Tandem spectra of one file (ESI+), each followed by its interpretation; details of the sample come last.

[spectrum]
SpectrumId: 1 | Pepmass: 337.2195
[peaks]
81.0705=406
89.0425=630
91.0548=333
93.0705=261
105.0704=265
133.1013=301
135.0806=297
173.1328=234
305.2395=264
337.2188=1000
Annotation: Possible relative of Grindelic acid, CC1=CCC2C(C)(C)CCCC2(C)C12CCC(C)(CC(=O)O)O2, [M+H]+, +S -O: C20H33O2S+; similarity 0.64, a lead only. Formula candidates: C20H33O2S+ 0.85. Under C20H33O2S+: fragment formulas: 173.1328 C13H17+, 135.0806 C9H11O+, 133.1013 C10H13+, 105.0704 C8H9+, 93.0705 C7H9+, 91.0548 C7H7+, 89.0425 C4H9S+, 81.0705 C6H9+. RT 11.1 min.

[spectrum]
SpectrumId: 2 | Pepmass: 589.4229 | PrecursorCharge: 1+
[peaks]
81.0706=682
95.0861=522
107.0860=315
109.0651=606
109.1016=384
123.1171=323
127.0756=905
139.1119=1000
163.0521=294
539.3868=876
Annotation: Formula candidates: C32H62O7P+ 0.49. Fragments with one fitting formula: 139.1119 C9H15O+, 127.0756 C7H11O2+, 123.1171 C9H15+, 109.1016 C8H13+, 109.0651 C7H9O+, 107.0860 C8H11+, 95.0861 C7H11+. RT 11.1 min.

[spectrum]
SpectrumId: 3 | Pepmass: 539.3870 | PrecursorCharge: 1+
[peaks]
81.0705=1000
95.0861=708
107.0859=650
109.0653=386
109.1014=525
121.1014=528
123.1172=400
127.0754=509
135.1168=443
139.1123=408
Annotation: Formula candidates: C38H51O2+ 0.62. Under C38H51O2+: main product ions: 139.1123 C9H15O+, 135.1168 C10H15+, 127.0754 C7H11O2+, 123.1172 C9H15+, 121.1014 C9H13+, 109.1014 C8H13+, 109.0653 C7H9O+, 107.0859 C8H11+, 95.0861 C7H11+, 81.0705 C6H9+. RT 11.5 min.

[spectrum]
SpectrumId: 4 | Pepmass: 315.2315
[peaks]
91.0550=224 C7H7+
105.0703=206 C8H9+
117.0702=471 C9H9+
131.0856=454 C10H11+
145.1012=277 C11H13+
159.1169=298 C12H15+
173.1328=245 C13H17+
265.1958=260 C20H25+
283.2050=284 C20H27O+
315.2313=1000 precursor
Annotation: A weak lead: FA 20:5;O methyl ester, C21H32O3, [M+H-H2O]+. RT 11.3 min.

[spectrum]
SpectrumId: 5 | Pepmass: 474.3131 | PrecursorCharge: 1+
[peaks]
250.0627=385 C12H13NO3P+
306.1253=535 C16H21NO3P+
362.1879=1000 C20H29NO3P+
418.2504=319 C24H37NO3P+
474.3133=63 precursor
Annotation: Ion formula probably C28H45NO3P+. RT 11.2 min.
Ranked candidates for C28H44NO3P [M+H]+: CC(C)(C)c1ccc(OP(N)(=O)Oc2ccc(C(C)(C)C)cc2C(C)(C)C)c(C(C)(C)C)c1 (in silico), p=0.18 | something else, p=0.82

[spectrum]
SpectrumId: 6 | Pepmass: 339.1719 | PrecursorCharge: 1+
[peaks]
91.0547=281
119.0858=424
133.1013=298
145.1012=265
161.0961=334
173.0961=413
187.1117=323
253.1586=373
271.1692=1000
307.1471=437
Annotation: Formula candidates: C18H28O4P+ 0.22. Mass differences fit CH4O to 307.1471. Fragments with one fitting formula: 145.1012 C11H13+, 133.1013 C10H13+, 119.0858 C9H11+, 91.0547 C7H7+. Often a marker: 91.0547 (benzyl or tropylium); isomers are possible. RT 10.3 min.

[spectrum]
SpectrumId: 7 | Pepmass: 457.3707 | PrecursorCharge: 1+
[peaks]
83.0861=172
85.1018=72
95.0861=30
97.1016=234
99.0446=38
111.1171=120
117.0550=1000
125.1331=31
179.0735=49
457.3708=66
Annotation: Formula candidates: C27H53O3S+ 0.88. The first would be C27H52O3S as [M+H]+. Under C27H53O3S+: peaks explained: 179.0735 C7H15O3S+, 117.0550 C5H9O3+, 111.1171 C8H15+, 97.1016 C7H13+, 85.1018 C6H13+, 83.0861 C6H11+. RT 12.9 min.

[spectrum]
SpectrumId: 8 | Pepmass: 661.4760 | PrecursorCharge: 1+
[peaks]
109.1021=23 C8H13+
128.0319=73 C3H7NNaO3+
334.2360=30 C18H33NNaO3+
403.2577=24 C21H36N2NaO4+
421.2678=165 C21H38N2NaO5+
435.2866=19 C24H39N2O5+
520.8585=18
574.4448=148 C33H61NNaO5+
643.4674=42 C36H64N2NaO6+
661.4764=1000 precursor
Annotation: [M+Na]+ of C36H66N2O7; a weak lead is CC(C)CCCCCCCC=CCCC(=O)OC(CCCCCCCCCCC(C)C)CC(=O)NCC(=O)NC(CO)C(=O)O or something close to it. Likely class: Carboxylic acids and derivatives. RT 12.8 min.
Ranked candidates for C36H66N2O7 [M+Na]+: CC(C)CCCCCCCC=CCCC(=O)OC(CCCCCCCCCCC(C)C)CC(=O)NCC(=O)NC(CO)C(=O)O, p=0.51 | CCCCCC=CCCCCCCCC(=O)OC(CCCCCCCC)CCCCCCC(=O)NCC(=O)NC(CO)C(=O)O, p=0.13 | something else, p=0.36

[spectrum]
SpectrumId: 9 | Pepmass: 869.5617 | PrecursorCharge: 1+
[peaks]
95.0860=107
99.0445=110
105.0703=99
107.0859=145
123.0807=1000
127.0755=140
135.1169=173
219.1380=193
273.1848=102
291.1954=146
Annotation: Fragments with one fitting formula: 135.1169 C10H15+, 127.0755 C7H11O2+, 123.0807 C8H11O+, 107.0859 C8H11+, 105.0703 C8H9+, 99.0445 C5H7O2+, 95.0860 C7H11+. RT 10.1 min.

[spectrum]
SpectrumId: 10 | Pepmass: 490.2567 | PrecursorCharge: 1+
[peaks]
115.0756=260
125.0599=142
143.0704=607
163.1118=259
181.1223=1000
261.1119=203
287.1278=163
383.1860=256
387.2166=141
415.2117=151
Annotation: Formula candidates: C23H41NO8P+ 0.30. Fragments with one fitting formula: 163.1118 C11H15O+, 143.0704 C7H11O3+, 125.0599 C7H9O2+, 115.0756 C6H11O2+. RT 9.9 min.

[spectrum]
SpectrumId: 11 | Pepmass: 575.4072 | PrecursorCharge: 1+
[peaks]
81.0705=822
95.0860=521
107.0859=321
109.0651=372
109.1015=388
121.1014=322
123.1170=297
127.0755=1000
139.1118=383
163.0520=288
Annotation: Formula candidates: C31H60O7P+ 0.66. The first would be C31H59O7P as [M+H]+. Under C31H60O7P+: peaks explained: 163.0520 C6H12O3P+, 139.1118 C9H15O+, 127.0755 C7H11O2+, 123.1170 C9H15+, 121.1014 C9H13+, 109.1015 C8H13+, 109.0651 C7H9O+, 107.0859 C8H11+, 95.0860 C7H11+, 81.0705 C6H9+. RT 10.4 min.

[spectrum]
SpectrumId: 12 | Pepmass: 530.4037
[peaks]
85.1017=71 C6H13+
87.0446=48 C4H7O2+
117.0549=1000 C5H9O3+
121.0650=117 C8H9O+
147.0804=46 C10H11O+
161.0809=85 C7H13O4+
165.0910=100 C10H13O2+
247.2056=94 C17H27O+
291.2317=137 C19H31O2+
530.4088=516 precursor
Annotation: C29H56NO7+; most likely C29H52O7 as [M+NH4]+. No structure assigned. RT 10.9 min.

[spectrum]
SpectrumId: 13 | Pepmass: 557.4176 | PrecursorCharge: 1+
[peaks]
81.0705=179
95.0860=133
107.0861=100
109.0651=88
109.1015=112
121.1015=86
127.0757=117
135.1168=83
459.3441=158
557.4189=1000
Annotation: Fragments with one fitting formula: 135.1168 C10H15+, 127.0757 C7H11O2+, 121.1015 C9H13+, 109.1015 C8H13+, 109.0651 C7H9O+, 107.0861 C8H11+, 95.0860 C7H11+. RT 11.4 min.

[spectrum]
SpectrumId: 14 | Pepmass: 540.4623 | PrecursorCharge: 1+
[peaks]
76.0400=1000 C2H6NO2+
81.0705=344 C6H9+
95.0861=380 C7H11+
107.0858=233 C8H11+
109.1016=294 C8H13+
121.1016=273 C9H13+
135.1170=244 C10H15+
149.1324=244 C11H17+
298.2379=918 C17H32NO3+
316.2482=272 C17H34NO4+
Annotation: [M+H]+ of C32H61NO5; a weak lead is CC(C)CCCCCCCCCCCC(=O)OC(CCCCCCCCCC(C)C)CC(=O)NCC(=O)O or something close to it. RT 11.4 min.
Ranked candidates for C32H61NO5 [M+H]+: CC(C)CCCCCCCCCCCC(=O)OC(CCCCCCCCCC(C)C)CC(=O)NCC(=O)O, p=0.36 | 2-(8-pentadecanoyloxypentadecanoylamino)acetic acid, CCCCCCCCCCCCCCC(=O)OC(CCCCCCC)CCCCCCC(=O)NCC(=O)O, p=0.06 | CC(C)CCCCCCCCCCC(=O)OC(CCCCCCCCCCC(C)C)CC(=O)NCC(=O)O, p=0.04 | something else, p=0.54

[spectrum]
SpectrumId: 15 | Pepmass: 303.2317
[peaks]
91.0547=403 C7H7+
93.0704=383 C7H9+
95.0860=361 C7H11+
119.0858=725 C9H11+
131.0856=365 C10H11+
169.1012=383
225.1637=368 C17H21+
271.1691=776
275.2367=358 C19H31O+
303.2314=1000 precursor
Annotation: Composition C20H31O2+; not identified further. RT 10.4 min.

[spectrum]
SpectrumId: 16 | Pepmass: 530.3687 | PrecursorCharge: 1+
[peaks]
85.1018=70 C6H13+
87.0446=47 C4H7O2+
117.0549=1000 C5H9O3+
121.0650=107 C8H9O+
147.0804=44 C10H11O+
161.0809=94 C7H13O4+
165.0910=100 C10H13O2+
209.1172=36
247.2056=99 C17H27O+
291.2317=140 C19H31O2+
Annotation: [M+NH4]+ of C28H48O8; a weak lead is CCCCCCCCCc1ccc(OCCOCCOCCOCCOCCOCC(=O)OC)cc1 or something close to it. RT 10.9 min.
Ranked candidates for C28H48O8 [M+NH4]+: CCCCCCCCCc1ccc(OCCOCCOCCOCCOCCOCC(=O)OC)cc1, p=0.27 | CCCCCCC(C)(C)c1ccc(OCCOCCOCCOCCOCCOCC(=O)OC)cc1 (in silico), p=0.09 | something else, p=0.64

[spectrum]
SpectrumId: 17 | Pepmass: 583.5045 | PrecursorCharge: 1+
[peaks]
115.0869=1000 C5H11N2O+
116.0709=94 C5H10NO2+
133.0971=26
141.0657=32
319.2746=77 C20H35N2O+
337.2850=289 C20H37N2O2+
338.2688=69 C20H36NO3+
355.2958=154 C20H39N2O3+
565.4940=32
583.5061=220 precursor
Annotation: C34H67N2O5+; most likely C34H66N2O5 as [M+H]+. No structure assigned. RT 13.0 min.
Ranked candidates for C34H66N2O5 [M+H]+: CCCCCCCCCCCCCC(=O)OC(CCCCCCCCCCCC)CC(=O)NC(CCCN)C(=O)O (in silico), p=0.08 | 5-amino-2-(8-tridecanoyloxyhexadecanoylamino)pentanoic acid, CCCCCCCCCCCCC(=O)OC(CCCCCCCC)CCCCCCC(=O)NC(CCCN)C(=O)O, p=0.04 | 5-amino-2-(9-dodecanoyloxyheptadecanoylamino)pentanoic acid, CCCCCCCCCCCC(=O)OC(CCCCCCCC)CCCCCCCC(=O)NC(CCCN)C(=O)O, p=0.04 | something else, p=0.84

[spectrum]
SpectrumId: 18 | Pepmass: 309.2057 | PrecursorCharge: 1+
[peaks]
81.0705=100 C6H9+
111.0444=139 C6H7O2+
115.0393=111 C5H7O3+
133.1013=104 C10H13+
137.0598=1000 C8H9O2+
193.1224=119 C12H17O2+
231.1744=151 C16H23O+
249.1851=168 C16H25O2+
277.1800=507 C17H25O3+
295.1903=257 C17H27O4+
Annotation: C18H29O4+; most likely C18H28O4 as [M+H]+. No structure assigned. RT 10.6 min.

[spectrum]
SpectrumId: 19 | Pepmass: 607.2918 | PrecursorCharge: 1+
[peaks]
85.0655=101 C5H9O+
95.0860=113 C7H11+
109.1017=99 C8H13+
115.0870=77 C5H11N2O+
121.1018=84 C9H13+
135.1169=75 C10H15+
460.2262=76
461.2344=109 C30H29N4O+
547.2705=688 C34H35N4O3+
607.2910=1000 precursor
Annotation: Ion formula probably C36H39N4O5+. RT 11.7 min.

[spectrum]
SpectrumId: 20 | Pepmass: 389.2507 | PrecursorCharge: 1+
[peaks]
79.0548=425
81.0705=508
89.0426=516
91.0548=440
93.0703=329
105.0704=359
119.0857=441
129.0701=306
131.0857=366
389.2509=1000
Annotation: Formula candidates: C24H37O2S+ 0.11. Fragments with one fitting formula: 131.0857 C10H11+, 129.0701 C10H9+, 119.0857 C9H11+, 105.0704 C8H9+, 93.0703 C7H9+, 91.0548 C7H7+, 81.0705 C6H9+, 79.0548 C6H7+. Often a marker: 91.0548 (benzyl or tropylium); isomers are possible. RT 11.3 min.

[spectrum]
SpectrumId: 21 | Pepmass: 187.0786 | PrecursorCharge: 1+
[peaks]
83.0861=395 C6H11+
91.0547=112 C7H7+
93.0704=242 C7H9+
111.0808=1000 C7H11O+
117.0702=126 C9H9+
131.0857=222
145.1012=277
159.1169=159
169.1010=140
187.0775=240 precursor
Annotation: C9H15O2S+; most likely C9H14O2S as [M+H]+. No structure assigned. RT 10.1 min.

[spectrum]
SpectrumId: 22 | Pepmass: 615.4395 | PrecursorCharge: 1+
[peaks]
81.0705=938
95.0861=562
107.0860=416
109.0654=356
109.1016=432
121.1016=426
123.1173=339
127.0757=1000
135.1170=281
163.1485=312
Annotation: Fragments with one fitting formula: 163.1485 C12H19+, 135.1170 C10H15+, 127.0757 C7H11O2+, 123.1173 C9H15+, 121.1016 C9H13+, 109.1016 C8H13+, 109.0654 C7H9O+, 107.0860 C8H11+, 95.0861 C7H11+. RT 11.5 min.

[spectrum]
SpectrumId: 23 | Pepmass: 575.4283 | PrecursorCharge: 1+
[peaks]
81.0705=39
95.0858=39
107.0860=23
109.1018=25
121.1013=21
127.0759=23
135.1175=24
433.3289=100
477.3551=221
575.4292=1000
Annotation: Formula candidates: C33H60NaO6+ 0.11. Fragments with one fitting formula: 135.1175 C10H15+, 127.0759 C7H11O2+, 121.1013 C9H13+, 109.1018 C8H13+, 107.0860 C8H11+, 95.0858 C7H11+, 81.0705 C6H9+. RT 11.6 min.

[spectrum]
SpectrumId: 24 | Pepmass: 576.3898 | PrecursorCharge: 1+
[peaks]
79.0549=68 C6H7+
81.0705=106 C6H9+
91.0548=72 C7H7+
93.0704=72 C7H9+
95.0860=81 C7H11+
104.1074=56 C5H14NO+
105.0703=52 C8H9+
107.0859=49 C8H11+
127.0756=108 C7H11O2+
576.3895=1000 precursor
Annotation: Ion formula probably C33H54NO7+. RT 10.3 min.
Ranked candidates: Discodermolide, C=CC=CC(C)C(OC(N)=O)C(C)C(O)C(C)CC(C)=CC(C)C(O)C(C)C=CC(O)CC1OC(=O)C(C)C(O)C1C as [M+H-H2O]+, p=0.30 | 9(13)-cyclodiscodermolide, C=CC=CC(C)C(OC(N)=O)C(C)C(O)C(C)C=C(C)C1C(C)C(O)C(C)C1C=CCC1OC(=O)C(C)C(O)C1C as [M+H]+, p=0.09 | C=CC=CC(C)C(OC(N)=O)C(C)C(O)C(C)CC(C)=CC(C)C1OC(CC2OC(=O)C(C)C(O)C2C)C=CC1C as [M+H]+, p=0.04 | something else, p=0.57

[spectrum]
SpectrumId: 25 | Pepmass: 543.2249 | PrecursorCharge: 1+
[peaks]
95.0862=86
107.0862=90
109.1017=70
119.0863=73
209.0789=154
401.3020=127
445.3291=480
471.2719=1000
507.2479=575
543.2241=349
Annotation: Fragments with one fitting formula: 109.1017 C8H13+, 107.0862 C8H11+, 95.0862 C7H11+. RT 11.1 min.

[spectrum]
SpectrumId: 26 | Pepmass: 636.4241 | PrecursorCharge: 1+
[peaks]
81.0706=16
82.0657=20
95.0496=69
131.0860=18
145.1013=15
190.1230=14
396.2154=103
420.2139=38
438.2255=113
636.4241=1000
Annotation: Formula candidates: C32H63NO9P+ 0.44. Fragments with one fitting formula: 145.1013 C11H13+, 131.0860 C10H11+, 95.0496 C6H7O+, 82.0657 C5H8N+. RT 13.0 min.

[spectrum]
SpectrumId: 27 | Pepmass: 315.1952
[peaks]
81.0705=146 C6H9+
93.0704=125 C7H9+
95.0860=123 C7H11+
107.0858=131 C8H11+
131.0856=159 C10H11+
133.1012=130 C10H13+
187.1117=1000 C13H15O+
199.1117=138 C14H15O+
255.1381=130 C17H19O2+
315.1952=826 precursor
Annotation: [M+H]+ of C20H26O3; a weak lead is CC(C)c1ccc2c(c1)C(=O)CC1C(C)(C(=O)O)CCCC21C or something close to it. RT 10.1 min.
Ranked candidates: CC(C)c1ccc2c(c1)C(=O)CC1C(C)(C(=O)O)CCCC21C as [M+H]+, p=0.20 | CC(C)c1ccc2c(c1)C(OO)CC1C(C)(C(=O)O)CCCC21C as [M+H-H2O]+, p=0.09 | CC(C)c1ccc2c(c1)C(=O)CC1C(C)(OC=O)CCCC21C as [M+H]+, p=0.06 | 12-Oxograndiflorenic acid, C=C1CC23CCC4C(C)(C(=O)O)CCCC4(C)C2=CC(=O)C1C3 as [M+H]+, p=0.06 | CC(C)(O)c1ccc2c(c1)C(O)CC1C(C)(C(=O)O)CCCC21C as [M+H-H2O]+, p=0.05 | something else, p=0.54

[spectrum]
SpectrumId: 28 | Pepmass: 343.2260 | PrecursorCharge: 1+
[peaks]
81.0705=303 C6H9+
91.0547=256 C7H7+
109.0651=273 C7H9O+
131.0856=247 C10H11+
149.0597=410 C9H9O2+
163.0753=433 C10H11O2+
191.0702=574 C11H11O3+
269.1534=528 C18H21O2+
311.1640=1000
343.2244=803 precursor
Annotation: Composition C22H31O3+; not identified further. RT 10.4 min.

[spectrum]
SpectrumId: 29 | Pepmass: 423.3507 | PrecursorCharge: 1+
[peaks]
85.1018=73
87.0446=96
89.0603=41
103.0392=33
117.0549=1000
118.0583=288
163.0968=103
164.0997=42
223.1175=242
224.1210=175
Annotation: Ion formula probably C22H48NO6+. What was isolated is the M+1 isotope of that ion. RT 11.2 min.

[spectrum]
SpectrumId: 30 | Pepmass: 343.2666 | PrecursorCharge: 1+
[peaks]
81.0706=918 C6H9+
83.0862=1000 C6H11+
95.0860=848 C7H11+
97.1017=980 C7H13+
109.1016=634 C8H13+
133.1012=502 C10H13+
245.2264=652 C18H29+
263.2369=603 C18H31O+
311.2404=503 C19H35OS+
343.2663=977 precursor
Annotation: Ion formula probably C20H39O2S+. RT 11.7 min.

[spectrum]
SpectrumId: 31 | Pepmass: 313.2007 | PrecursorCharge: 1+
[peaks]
81.0696=21
95.0860=33
107.0858=25
165.0910=108 C10H13O2+
165.1274=39
193.0859=26
207.1379=304 C13H19O2+
225.1113=29
249.1484=1000 C15H21O3+
281.1744=311 C16H25O4+
Annotation: C17H29O5+; most likely C17H28O5 as [M+H]+. No structure assigned. RT 10.4 min.

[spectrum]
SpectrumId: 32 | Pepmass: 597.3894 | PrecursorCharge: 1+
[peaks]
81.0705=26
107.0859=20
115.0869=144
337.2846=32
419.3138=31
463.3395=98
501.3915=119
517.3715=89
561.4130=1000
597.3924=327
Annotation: Mass differences fit HCl to 561.4130. Fragments with one fitting formula: 115.0869 C5H11N2O+. RT 10.6 min.

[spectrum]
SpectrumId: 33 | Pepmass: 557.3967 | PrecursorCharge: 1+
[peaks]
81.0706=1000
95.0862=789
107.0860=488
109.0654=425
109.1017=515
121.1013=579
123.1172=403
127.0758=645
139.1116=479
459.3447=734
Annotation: Fragments with one fitting formula: 139.1116 C9H15O+, 127.0758 C7H11O2+, 123.1172 C9H15+, 121.1013 C9H13+, 109.1017 C8H13+, 109.0654 C7H9O+, 107.0860 C8H11+, 95.0862 C7H11+. RT 11.4 min.

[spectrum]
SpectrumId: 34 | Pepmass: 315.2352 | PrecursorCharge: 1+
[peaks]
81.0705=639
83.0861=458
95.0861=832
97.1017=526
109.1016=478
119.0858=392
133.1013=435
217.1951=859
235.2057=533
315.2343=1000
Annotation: Formula candidates: C18H35O2S+ 0.87. Under C18H35O2S+: fragment formulas: 235.2057 C16H27O+, 217.1951 C16H25+, 133.1013 C10H13+, 119.0858 C9H11+, 109.1016 C8H13+, 97.1017 C7H13+, 95.0861 C7H11+, 83.0861 C6H11+, 81.0705 C6H9+. RT 11.3 min.

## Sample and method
Study organism: Lingulodinium
Mass spectrometer: Q Exactive
Study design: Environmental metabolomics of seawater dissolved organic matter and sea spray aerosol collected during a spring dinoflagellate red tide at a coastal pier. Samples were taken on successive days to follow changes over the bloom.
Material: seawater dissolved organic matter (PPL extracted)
Method: positive mode
Setting: coastal pier, red tide bloom
Data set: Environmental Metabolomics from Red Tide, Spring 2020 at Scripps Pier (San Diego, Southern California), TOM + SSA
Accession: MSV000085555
